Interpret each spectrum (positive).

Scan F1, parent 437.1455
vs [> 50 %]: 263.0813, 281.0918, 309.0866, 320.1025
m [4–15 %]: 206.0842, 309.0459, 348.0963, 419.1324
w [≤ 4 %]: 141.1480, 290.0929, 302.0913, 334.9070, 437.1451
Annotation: C22H21N4O6+; most likely C22H20N4O6 as [M+H]+. No structure assigned. Retention 3.8 min.

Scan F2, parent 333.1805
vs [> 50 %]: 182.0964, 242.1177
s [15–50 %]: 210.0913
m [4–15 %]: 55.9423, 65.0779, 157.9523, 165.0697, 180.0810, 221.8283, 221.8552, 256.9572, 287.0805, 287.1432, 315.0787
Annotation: Tentative composition C18H25N2O4+. Estimated probability 0.66. Retention 3.8 min.
Annotated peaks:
- m/z 165.0697 C13H9+
- m/z 180.0810 C13H10N+
- m/z 182.0964 C13H12N+
- m/z 242.1177 C15H16NO2+ loss of C3H9NO2

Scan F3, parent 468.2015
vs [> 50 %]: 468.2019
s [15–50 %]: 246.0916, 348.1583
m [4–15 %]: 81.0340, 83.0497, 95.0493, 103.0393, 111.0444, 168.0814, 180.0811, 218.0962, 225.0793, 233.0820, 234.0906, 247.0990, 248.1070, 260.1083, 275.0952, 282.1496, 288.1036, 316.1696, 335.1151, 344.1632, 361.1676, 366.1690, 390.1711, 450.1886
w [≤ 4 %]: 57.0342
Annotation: Tentative composition C26H30NO7+. Estimated probability 0.56. Retention 3.8 min.
Annotated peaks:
- m/z 57.0342 C3H5O+
- m/z 81.0340 C5H5O+
- m/z 83.0497 C5H7O+
- m/z 95.0493 C6H7O+
- m/z 103.0393 C4H7O3+
- m/z 111.0444 C6H7O2+
- m/z 168.0814 C12H10N+
- m/z 180.0811 C13H10N+
- m/z 218.0962 C16H12N+
- m/z 225.0793 C14H11NO2+•
- m/z 233.0820 C13H13O4+
- m/z 246.0916 C17H12NO+
- m/z 247.0990 C17H13NO+•
- m/z 248.1070 C17H14NO+
- m/z 260.1083 C18H14NO+
- m/z 275.0952 C18H13NO2+•
- m/z 282.1496 C18H20NO2+
- m/z 316.1696 C22H22NO+
- m/z 335.1151 C20H17NO4+•
- m/z 344.1632 C20H24O5+•
- m/z 348.1583 C19H24O6+•
- m/z 361.1676 C23H23NO3+•
- m/z 366.1690 C19H26O7+•
- m/z 390.1711 C24H24NO4+ loss of C2H6O3
- m/z 468.2019 C26H30NO7+ (precursor)

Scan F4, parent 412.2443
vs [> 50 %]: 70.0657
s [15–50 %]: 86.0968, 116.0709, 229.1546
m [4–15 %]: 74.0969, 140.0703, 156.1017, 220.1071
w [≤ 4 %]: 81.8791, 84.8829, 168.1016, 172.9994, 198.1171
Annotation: [M+H]+ of C20H33N3O6; a weak lead is CCCNC(=O)C1OC1C(=O)NC(C(=O)N1CCCC1C(=O)OCC)C(C)CC or something close to it. Likely class: Carboxylic acids and derivatives. Estimated probability 0.51. Retention 3.8 min.
Annotated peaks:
- m/z 70.0657 C4H8N+
- m/z 74.0969 C4H12N+
- m/z 86.0968 C5H12N+
- m/z 116.0709 C5H10NO2+
- m/z 140.0703 C7H10NO2+
- m/z 156.1017 C8H14NO2+
- m/z 229.1546 C11H21N2O3+

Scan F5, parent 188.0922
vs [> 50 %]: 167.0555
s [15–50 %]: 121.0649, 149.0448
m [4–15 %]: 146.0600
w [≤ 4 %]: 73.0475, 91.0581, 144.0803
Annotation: Reads as siloxane background ion. Estimated probability 0.95. Retention 3.8 min.

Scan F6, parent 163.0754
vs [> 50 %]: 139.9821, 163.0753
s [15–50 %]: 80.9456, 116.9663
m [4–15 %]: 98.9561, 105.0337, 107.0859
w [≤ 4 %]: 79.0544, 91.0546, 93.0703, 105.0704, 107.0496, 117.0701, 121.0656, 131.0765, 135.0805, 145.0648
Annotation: The ion is C10H11O2+. This ion alone may not settle the call. Retention 3.8 min.

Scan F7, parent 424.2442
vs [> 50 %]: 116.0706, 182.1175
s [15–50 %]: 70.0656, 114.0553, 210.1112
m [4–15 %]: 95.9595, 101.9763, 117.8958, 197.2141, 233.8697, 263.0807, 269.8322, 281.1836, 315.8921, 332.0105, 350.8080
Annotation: C21H34N3O6+; most likely C21H33N3O6 as [M+H]+. No structure assigned. Likely class: Carboxylic acids and derivatives. Estimated probability 0.80. Retention 3.9 min.
Annotated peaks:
- m/z 70.0656 C4H8N+
- m/z 114.0553 C5H8NO2+
- m/z 116.0706 C5H10NO2+
- m/z 182.1175 C10H16NO2+

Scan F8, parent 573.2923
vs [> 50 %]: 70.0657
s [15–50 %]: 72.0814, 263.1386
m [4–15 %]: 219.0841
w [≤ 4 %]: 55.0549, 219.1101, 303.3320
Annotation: Tentative composition C29H41N4O8+. This ion alone may not settle the call. Estimated probability 0.89. Retention 3.9 min.
Annotated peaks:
- m/z 70.0657 C4H8N+
- m/z 72.0814 C4H10N+
- m/z 263.1386 C14H19N2O3+

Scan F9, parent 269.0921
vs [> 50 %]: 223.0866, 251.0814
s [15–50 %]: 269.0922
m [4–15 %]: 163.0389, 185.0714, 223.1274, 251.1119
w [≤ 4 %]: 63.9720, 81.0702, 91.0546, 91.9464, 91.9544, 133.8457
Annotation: [M+H]+ of C15H12N2O3; best candidate, uncertain: 4-oxo-4-(9H-pyrido[3,4-b]indol-1-yl)butanoic acid, O=C(O)CCC(=O)c1nccc2c1[nH]c1ccccc12. Estimated probability 0.53. Retention 3.9 min.
Candidates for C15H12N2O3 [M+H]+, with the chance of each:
- 4-oxo-4-(9H-pyrido[3,4-b]indol-1-yl)butanoic acid, O=C(O)CCC(=O)c1nccc2c1[nH]c1ccccc12, p=53%
- something else, p=47%
Annotated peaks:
- m/z 163.0389 C9H7O3+
- m/z 185.0714 C11H9N2O+ loss of C4H4O2
- m/z 223.0866 C14H11N2O+ loss of CH2O2
- m/z 251.0814 C15H11N2O2+ loss of H2O
- m/z 269.0922 C15H13N2O3+ (precursor)

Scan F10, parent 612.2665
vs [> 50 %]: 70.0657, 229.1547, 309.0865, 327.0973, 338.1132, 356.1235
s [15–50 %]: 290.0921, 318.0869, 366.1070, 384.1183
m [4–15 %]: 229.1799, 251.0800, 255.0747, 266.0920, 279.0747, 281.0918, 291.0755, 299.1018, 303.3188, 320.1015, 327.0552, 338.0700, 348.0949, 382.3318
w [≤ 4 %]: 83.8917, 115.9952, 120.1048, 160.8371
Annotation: C30H38N5O9+; most likely C30H37N5O9 as [M+H]+. No structure assigned. Estimated probability 0.88. Retention 3.9 min.
Annotated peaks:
- m/z 70.0657 C4H8N+
- m/z 229.1547 C11H21N2O3+
- m/z 229.1799 C13H25O3+
- m/z 266.0920 C15H12N3O2+
- m/z 281.0918 C16H13N2O3+
- m/z 290.0921 C17H12N3O2+
- m/z 291.0755 C15H9N5O2+•
- m/z 299.1018 C14H13N5O3+•
- m/z 309.0865 C15H11N5O3+•
- m/z 348.0949 C14H14N5O6+
- m/z 366.1070 C16H18N2O8+•
- m/z 384.1183 C16H20N2O9+•

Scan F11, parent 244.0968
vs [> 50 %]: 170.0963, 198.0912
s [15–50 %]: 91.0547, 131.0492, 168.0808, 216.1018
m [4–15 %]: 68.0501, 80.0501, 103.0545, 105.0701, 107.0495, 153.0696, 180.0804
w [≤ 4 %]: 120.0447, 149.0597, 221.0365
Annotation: [M+H]+ of C14H13NO3, probably 2-(2-formylpyrrol-1-yl)-3-phenylpropanoic acid, O=Cc1cccn1C(Cc1ccccc1)C(=O)O. Estimated probability 0.71. Retention 3.9 min.
Candidates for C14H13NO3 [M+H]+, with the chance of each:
- 2-(2-formylpyrrol-1-yl)-3-phenylpropanoic acid, O=Cc1cccn1C(Cc1ccccc1)C(=O)O, p=71%
- O=C(O)C1=CCC2C(Cc3ccccc3)C(=O)N12, p=4%
- something else, p=25%
Annotated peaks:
- m/z 68.0501 C4H6N+
- m/z 80.0501 C5H6N+
- m/z 91.0547 C7H7+ benzyl/tropylium
- m/z 103.0545 C8H7+
- m/z 105.0701 C8H9+
- m/z 107.0495 C7H7O+
- m/z 131.0492 C9H7O+
- m/z 153.0696 C12H9+ loss of C2H5NO3
- m/z 168.0808 C12H10N+ loss of C2H4O3
- m/z 170.0963 C12H12N+ loss of C2H2O3
- m/z 180.0804 C13H10N+ loss of CH2O2 + H2O
- m/z 198.0912 C13H12NO+ loss of CH2O2
- m/z 216.1018 C13H14NO2+ loss of CO

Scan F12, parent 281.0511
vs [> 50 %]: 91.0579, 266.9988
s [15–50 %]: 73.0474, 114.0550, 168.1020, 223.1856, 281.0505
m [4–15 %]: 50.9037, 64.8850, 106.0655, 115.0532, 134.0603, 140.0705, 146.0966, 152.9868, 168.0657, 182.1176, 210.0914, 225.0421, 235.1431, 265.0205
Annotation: Reads as siloxane background ion. Estimated probability 0.95. Retention 3.9 min.

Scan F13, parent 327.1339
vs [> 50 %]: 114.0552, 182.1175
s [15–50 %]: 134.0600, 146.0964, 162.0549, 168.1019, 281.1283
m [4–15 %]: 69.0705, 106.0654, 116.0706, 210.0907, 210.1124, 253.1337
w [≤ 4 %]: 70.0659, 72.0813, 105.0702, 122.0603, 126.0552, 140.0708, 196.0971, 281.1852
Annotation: C18H19N2O4+; most likely C18H18N2O4 as [M+H]+. No structure assigned. Likely class: Carboxylic acids and derivatives. Estimated probability 0.85. Retention 4.0 min.
Annotated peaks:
- m/z 69.0705 C5H9+
- m/z 106.0654 C7H8N+
- m/z 114.0552 C5H8NO2+
- m/z 116.0706 C5H10NO2+
- m/z 134.0600 C8H8NO+
- m/z 146.0964 C10H12N+
- m/z 162.0549 C9H8NO2+
- m/z 168.1019 C9H14NO2+
- m/z 253.1337 C16H17N2O+ loss of C2H2O3
- m/z 281.1283 C17H17N2O2+ loss of CH2O2

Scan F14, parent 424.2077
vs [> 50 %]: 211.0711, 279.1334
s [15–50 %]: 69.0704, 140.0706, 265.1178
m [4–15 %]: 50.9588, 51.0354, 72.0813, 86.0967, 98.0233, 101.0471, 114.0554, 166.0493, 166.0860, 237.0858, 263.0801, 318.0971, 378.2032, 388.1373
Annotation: C20H30N3O7+; most likely C20H29N3O7 as [M+H]+. No structure assigned. Likely class: Carboxylic acids and derivatives. Estimated probability 0.92. Retention 4.0 min.
Annotated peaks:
- m/z 69.0704 C5H9+
- m/z 72.0813 C4H10N+
- m/z 86.0967 C5H12N+
- m/z 98.0233 C4H4NO2+
- m/z 114.0554 C5H8NO2+
- m/z 140.0706 C7H10NO2+
- m/z 166.0493 C8H8NO3+
- m/z 166.0860 C9H12NO2+
- m/z 211.0711 C9H11N2O4+
- m/z 378.2032 C19H28N3O5+ loss of CH2O2

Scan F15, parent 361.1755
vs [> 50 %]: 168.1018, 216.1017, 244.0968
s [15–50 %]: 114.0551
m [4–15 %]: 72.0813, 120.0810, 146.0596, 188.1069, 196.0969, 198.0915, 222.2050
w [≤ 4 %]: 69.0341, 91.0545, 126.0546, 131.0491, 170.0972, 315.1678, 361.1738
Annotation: Small ions: 120.0810 C8H10N+, 114.0551 C5H8NO2+. Retention 4.0 min.

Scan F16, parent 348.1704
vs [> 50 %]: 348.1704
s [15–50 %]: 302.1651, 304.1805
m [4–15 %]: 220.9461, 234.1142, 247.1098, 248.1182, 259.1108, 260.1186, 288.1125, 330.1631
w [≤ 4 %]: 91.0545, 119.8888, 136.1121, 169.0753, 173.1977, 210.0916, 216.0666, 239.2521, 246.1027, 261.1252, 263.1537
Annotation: C21H22N3O2+; most likely C21H21N3O2 as [M+H]+. No structure assigned. Estimated probability 0.87. Retention 4.0 min.
Candidates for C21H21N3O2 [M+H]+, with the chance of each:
- CC(C)C(Nc1cnc(-c2ccccc2)c(-c2ccccc2)n1)C(=O)O (in silico), p=16%
- something else, p=84%
Annotated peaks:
- m/z 91.0545 C7H7+
- m/z 136.1121 C9H14N+
- m/z 210.0916 C14H12NO+
- m/z 246.1027 C16H12N3+
- m/z 248.1182 C16H14N3+
- m/z 259.1108 C17H13N3+•
- m/z 260.1186 C17H14N3+ loss of C4H8O2
- m/z 302.1651 C20H20N3+ loss of CH2O2
- m/z 304.1805 C20H22N3+ loss of CO2
- m/z 348.1704 C21H22N3O2+ (precursor)

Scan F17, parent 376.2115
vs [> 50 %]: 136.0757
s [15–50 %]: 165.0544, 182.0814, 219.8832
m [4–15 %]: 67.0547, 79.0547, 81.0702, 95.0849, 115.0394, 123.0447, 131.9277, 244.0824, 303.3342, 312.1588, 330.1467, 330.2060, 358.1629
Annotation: C21H30NO5+; most likely C21H29NO5 as [M+H]+. No structure assigned. Likely class: Carboxylic acids and derivatives. Estimated probability 0.78. Retention 4.0 min.
Annotated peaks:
- m/z 67.0547 C5H7+
- m/z 79.0547 C6H7+
- m/z 81.0702 C6H9+
- m/z 95.0849 C7H11+
- m/z 115.0394 C5H7O3+
- m/z 123.0447 C7H7O2+
- m/z 136.0757 C8H10NO+
- m/z 165.0544 C9H9O3+
- m/z 182.0814 C9H12NO3+

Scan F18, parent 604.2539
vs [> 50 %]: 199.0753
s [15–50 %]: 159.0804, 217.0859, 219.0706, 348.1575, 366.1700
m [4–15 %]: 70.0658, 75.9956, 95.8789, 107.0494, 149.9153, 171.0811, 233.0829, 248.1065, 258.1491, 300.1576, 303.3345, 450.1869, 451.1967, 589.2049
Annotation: Small ions: 159.0804 C11H11O+, 107.0494 C7H7O+. Retention 4.0 min.

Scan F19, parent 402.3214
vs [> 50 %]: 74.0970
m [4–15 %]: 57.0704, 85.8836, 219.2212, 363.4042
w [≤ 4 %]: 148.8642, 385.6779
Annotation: Tentative composition C22H44NO5+. Estimated probability 0.81. Retention 4.0 min.
Annotated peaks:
- m/z 57.0704 C4H9+
- m/z 74.0970 C4H12N+

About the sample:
Organisms in the study include: Botrytis cinerea, Bacillus subtilis
MS platform: Q Exactive HF
Run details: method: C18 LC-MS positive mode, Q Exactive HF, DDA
Title: Botrytis-Bacillus - Interaction
